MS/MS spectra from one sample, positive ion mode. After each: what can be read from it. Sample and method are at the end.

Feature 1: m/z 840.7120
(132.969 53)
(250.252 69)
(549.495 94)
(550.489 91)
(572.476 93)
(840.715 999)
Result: The ion is C52H96NaO6+. What was isolated is the M+1 isotope of that ion. RT 20.9 min. CE 30.

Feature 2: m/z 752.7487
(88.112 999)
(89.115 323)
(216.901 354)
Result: Tentative composition C48H98NO4+. RT 20.9 min. CE 30.

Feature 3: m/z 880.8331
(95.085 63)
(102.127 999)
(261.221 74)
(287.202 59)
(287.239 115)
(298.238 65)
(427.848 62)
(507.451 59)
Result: Tentative composition C55H110NO6+. RT 20.9 min. CE 30.

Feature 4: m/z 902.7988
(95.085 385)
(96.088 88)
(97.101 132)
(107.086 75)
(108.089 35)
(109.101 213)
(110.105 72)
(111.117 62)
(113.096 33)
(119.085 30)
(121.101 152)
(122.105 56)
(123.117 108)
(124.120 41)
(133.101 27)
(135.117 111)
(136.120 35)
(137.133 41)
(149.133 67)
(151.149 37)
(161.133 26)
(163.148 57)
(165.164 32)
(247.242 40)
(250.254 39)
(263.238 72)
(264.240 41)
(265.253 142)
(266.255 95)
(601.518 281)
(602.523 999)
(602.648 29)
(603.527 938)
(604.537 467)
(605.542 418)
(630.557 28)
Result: By mass alone: 135.117 C10H15+, 121.101 C9H13+, 109.101 C8H13+, 97.101 C7H13+, 95.085 C7H11+. RT 20.9 min. CE 30.

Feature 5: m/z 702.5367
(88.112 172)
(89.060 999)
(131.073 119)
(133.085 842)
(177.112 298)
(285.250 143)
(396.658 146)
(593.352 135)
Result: Tentative composition C35H76NO12+. RT 20.9 min. CE 30.
Candidates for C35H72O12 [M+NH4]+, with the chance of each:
CCCCCCCCCCCCCOCCOCCOCCOCCOCCOCCOCCOCCOCCOCCOCCO, p=0.41
other, p=0.59

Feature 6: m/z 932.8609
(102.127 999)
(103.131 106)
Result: Tentative composition C59H114NO6+. This scan alone may not settle the call. RT 20.9 min. CE 30.

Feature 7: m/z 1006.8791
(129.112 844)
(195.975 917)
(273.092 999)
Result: Tentative composition C65H116NO6+. This scan alone may not settle the call. Some main peaks are unassigned, so the spectrum may be mixed. RT 20.9 min. CE 30.

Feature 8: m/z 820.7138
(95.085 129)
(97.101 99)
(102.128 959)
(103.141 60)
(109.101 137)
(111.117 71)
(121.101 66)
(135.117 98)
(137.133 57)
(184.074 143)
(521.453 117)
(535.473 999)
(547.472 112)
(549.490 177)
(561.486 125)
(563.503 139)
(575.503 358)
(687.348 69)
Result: By mass alone: 135.117 C10H15+, 109.101 C8H13+, 102.128 C6H16N+, 97.101 C7H13+, 95.085 C7H11+. RT 20.9 min. CE 30.

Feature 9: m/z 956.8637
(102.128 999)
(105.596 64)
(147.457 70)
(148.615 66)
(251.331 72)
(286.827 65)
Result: Tentative composition C61H114NO6+. This scan alone may not settle the call. RT 20.9 min. CE 30.

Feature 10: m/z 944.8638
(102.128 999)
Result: The ion is C60H114NO6+. This scan alone may not settle the call. RT 20.9 min. CE 30.

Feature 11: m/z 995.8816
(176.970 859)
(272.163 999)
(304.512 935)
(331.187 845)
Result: Tentative composition C64H116NO6+. What was isolated is the M+1 isotope of that ion. RT 20.9 min. CE 30.

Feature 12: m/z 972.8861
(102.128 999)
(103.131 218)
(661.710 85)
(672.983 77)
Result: Tentative composition C62H116NO6+. What was isolated is the M+2 isotope of that ion. RT 20.9 min. CE 30.

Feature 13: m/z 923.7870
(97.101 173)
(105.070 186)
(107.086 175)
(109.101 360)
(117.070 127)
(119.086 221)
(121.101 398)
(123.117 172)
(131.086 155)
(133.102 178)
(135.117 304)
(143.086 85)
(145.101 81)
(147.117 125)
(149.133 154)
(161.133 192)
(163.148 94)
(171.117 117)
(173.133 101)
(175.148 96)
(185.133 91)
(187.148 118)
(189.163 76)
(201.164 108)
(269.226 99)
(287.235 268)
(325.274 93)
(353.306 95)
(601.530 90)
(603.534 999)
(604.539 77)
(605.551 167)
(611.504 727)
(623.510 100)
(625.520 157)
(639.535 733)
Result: Tentative composition C59H104NO6+. RT 20.9 min. CE 30.

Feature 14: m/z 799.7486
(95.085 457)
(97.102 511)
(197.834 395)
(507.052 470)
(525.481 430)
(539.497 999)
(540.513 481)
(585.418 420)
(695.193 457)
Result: Tentative composition C48H99N2O6+. Another ion of the same compound would help confirm this. RT 20.9 min. CE 30.

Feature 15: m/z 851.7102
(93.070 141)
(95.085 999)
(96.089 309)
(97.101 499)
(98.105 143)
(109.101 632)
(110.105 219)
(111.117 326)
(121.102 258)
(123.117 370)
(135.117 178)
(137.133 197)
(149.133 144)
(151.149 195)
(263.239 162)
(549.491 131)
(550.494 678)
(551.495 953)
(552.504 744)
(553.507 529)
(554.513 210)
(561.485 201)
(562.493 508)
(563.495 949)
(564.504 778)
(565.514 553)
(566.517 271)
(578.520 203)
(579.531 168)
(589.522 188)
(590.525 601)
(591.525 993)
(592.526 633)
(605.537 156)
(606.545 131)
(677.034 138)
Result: Tentative composition C53H96NaO6+. This scan alone may not settle the call. RT 20.9 min. CE 30.

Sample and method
Instrument: Thermo Orbitrap ID-X Tribrid
Study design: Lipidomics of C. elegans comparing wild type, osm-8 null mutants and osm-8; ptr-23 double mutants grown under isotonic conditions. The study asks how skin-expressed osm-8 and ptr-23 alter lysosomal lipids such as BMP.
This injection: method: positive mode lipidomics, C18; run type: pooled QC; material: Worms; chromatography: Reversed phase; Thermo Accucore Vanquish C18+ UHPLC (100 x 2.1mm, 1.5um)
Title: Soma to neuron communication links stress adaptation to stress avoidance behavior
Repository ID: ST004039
